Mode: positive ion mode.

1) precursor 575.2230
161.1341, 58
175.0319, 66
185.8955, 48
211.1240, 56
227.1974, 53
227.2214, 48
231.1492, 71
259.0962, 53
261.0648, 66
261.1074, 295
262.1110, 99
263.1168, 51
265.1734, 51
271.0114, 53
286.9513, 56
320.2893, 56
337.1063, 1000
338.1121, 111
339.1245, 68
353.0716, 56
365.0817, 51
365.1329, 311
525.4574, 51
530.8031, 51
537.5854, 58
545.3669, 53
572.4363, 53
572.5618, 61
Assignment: Ion C31H36NaO9+, likely [M+Na]+ of C31H36O9; structure open. A better scan would help confirm this. Eluted at 9.8 min.
Peaks: 339.1245: C20H19O5+ | 265.1734: C14H26NaO3+ | 261.1074: C13H18NaO4+ | 259.0962: C15H15O4+ | 227.1974: C14H27O2+

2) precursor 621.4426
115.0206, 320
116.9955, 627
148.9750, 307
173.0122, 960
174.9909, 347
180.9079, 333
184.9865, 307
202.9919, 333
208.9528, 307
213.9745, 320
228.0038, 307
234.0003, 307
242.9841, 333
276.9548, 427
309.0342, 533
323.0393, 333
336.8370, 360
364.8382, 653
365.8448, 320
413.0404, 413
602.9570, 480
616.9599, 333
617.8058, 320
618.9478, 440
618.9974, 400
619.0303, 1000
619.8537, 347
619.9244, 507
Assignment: Best ion formula, uncertain: C38H62NaO5+. This ion alone may not settle the call. Eluted at 9.4 min.

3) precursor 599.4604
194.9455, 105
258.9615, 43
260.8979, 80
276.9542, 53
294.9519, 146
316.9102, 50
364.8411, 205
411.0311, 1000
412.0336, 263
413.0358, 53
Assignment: Best ion formula, uncertain: C38H63O5+. A better scan would help confirm this. Much of the strong signal is not assigned to this ion. Eluted at 9.4 min.

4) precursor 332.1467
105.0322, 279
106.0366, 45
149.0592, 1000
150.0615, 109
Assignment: Tentatively Diethylene glycol dibenzoate, O=C(OCCOCCOC(=O)c1ccccc1)c1ccccc1 or a related isomer (C18H18O5, [M+NH4]+). Eluted at 10.0 min.
Peaks: 149.0592: C9H9O2+ | 105.0322: C7H5O+
Chance of each structure for C18H18O5 [M+NH4]+: Diethylene glycol dibenzoate, O=C(OCCOCCOC(=O)c1ccccc1)c1ccccc1, p=0.27 | none of these, p=0.73

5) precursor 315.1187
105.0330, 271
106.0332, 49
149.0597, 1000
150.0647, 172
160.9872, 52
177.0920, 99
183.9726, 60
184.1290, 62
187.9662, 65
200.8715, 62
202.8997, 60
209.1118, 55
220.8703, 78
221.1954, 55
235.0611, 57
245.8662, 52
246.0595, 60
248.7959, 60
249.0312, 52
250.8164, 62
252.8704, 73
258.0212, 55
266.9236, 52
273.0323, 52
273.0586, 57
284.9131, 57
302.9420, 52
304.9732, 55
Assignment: [M+H]+ of C18H18O5; best candidate, uncertain: Diethylene glycol dibenzoate, O=C(OCCOCCOC(=O)c1ccccc1)c1ccccc1. Eluted at 10.0 min.
Peaks: 235.0611: C12H11O5+ | 177.0920: C11H13O2+ | 149.0597: C9H9O2+ | 105.0330: C7H5O+

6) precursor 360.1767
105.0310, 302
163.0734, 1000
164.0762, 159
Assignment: Best ion formula, uncertain: C20H26NO5+. This ion alone may not settle the call. Eluted at 10.0 min.
Peaks: 163.0734: C10H11O2+ | 105.0310: C7H5O+

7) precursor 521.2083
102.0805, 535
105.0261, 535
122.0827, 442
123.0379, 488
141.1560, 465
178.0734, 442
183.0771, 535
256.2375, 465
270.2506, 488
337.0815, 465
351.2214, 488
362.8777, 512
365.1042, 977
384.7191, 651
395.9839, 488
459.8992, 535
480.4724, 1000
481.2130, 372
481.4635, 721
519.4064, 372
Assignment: Best ion formula, uncertain: C28H34NaO8+. This ion alone may not settle the call. Eluted at 9.7 min.

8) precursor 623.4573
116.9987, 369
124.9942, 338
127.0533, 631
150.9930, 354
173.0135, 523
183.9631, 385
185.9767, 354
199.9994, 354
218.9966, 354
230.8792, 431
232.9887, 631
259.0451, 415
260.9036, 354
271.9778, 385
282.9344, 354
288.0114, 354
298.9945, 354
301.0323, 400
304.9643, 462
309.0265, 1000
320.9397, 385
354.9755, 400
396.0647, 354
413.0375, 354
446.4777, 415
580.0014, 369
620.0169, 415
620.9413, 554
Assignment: Best ion formula, uncertain: C38H64NaO5+. This ion alone may not settle the call. Much of the strong signal is not assigned to this ion. Eluted at 9.5 min.

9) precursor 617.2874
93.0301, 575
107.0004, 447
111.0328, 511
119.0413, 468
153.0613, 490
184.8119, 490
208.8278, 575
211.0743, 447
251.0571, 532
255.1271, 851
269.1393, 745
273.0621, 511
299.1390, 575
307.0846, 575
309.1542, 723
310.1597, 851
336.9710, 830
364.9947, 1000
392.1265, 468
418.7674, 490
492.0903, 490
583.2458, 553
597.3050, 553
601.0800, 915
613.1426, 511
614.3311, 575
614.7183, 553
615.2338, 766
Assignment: Best ion formula, uncertain: C31H46NaO11+. This ion alone may not settle the call. Eluted at 9.7 min.

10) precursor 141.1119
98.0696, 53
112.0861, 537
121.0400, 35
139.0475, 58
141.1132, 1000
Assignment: Best ion formula, uncertain: C6H13N4+. Eluted at 9.8 min.
Peaks: 141.1132: C6H13N4+ (precursor) | 112.0861: C5H10N3+ | 98.0696: C4H8N3+
Chance of each structure for C6H12N4 [M+H]+: Methenamine, C1N2CN3CN1CN(C2)C3, p=0.11 | 1,3,5,7-tetrazatricyclo[5.1.1.13,5]decane, C1N2CN1CN1CN(C1)C2, p=0.05 | none of these, p=0.84

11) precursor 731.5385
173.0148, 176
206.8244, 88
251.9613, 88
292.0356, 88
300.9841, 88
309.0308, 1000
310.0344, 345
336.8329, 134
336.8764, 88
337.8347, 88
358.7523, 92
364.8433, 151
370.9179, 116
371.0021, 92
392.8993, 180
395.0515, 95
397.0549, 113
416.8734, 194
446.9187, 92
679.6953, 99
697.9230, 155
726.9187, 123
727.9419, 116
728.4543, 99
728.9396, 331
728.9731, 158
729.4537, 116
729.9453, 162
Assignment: Best ion formula, uncertain: C42H76NaO8+. This ion alone may not settle the call. Eluted at 9.5 min.

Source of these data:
Organism: Homo sapiens
Acquired on: maXis
Study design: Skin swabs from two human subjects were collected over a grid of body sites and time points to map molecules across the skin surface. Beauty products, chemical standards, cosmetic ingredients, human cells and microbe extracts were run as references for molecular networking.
Material: skin swab
Data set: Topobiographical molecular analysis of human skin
